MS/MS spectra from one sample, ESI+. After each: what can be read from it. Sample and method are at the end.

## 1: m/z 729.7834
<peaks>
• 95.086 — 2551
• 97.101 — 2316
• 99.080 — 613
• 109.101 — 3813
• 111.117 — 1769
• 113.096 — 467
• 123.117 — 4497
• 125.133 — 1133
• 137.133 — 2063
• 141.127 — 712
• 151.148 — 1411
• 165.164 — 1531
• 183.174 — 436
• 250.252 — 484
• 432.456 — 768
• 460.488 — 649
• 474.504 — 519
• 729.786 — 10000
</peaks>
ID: Low-mass fragments fit 137.133 C10H17+, 123.117 C9H15+, 109.101 C8H13+, 97.101 C7H13+, 95.086 C7H11+. Tentative formulas, best first: C51H101O+ (82% of fragment height). The first would be C51H100O as [M+H]+. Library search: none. Eluted at 72.8 min.

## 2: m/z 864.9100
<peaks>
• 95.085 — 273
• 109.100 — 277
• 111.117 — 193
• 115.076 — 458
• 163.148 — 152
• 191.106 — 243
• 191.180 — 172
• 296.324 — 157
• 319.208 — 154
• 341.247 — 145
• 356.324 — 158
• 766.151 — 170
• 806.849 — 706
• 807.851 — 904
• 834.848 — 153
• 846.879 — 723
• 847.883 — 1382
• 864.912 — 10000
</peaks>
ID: Neutral losses: NH3 to 847.883. Best ion formula, uncertain: C57H118NO3+. Eluted at 72.8 min.

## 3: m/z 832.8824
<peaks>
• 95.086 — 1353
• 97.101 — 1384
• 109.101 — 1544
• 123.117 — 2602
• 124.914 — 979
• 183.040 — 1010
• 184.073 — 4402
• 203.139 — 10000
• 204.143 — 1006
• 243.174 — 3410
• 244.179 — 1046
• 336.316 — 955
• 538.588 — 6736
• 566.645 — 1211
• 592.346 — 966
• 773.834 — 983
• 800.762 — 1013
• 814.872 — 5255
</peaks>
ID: Neutral losses: H2O to 814.872. Low-mass fragments fit 123.117 C9H15+, 109.101 C8H13+, 97.101 C7H13+, 95.086 C7H11+. No formula scored well. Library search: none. Eluted at 72.8 min.

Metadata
Species: Homo sapiens
Mass spectrometer: LTQ Orbitrap Velos
Time: 12 h
Method: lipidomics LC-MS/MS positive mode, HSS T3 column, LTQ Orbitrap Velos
Treatment: icMERS-CoV infection
Material: primary human airway epithelial cells
Project: Primary human airway epithelial cells lipidome response to an icMERS coronavirus MHAE003
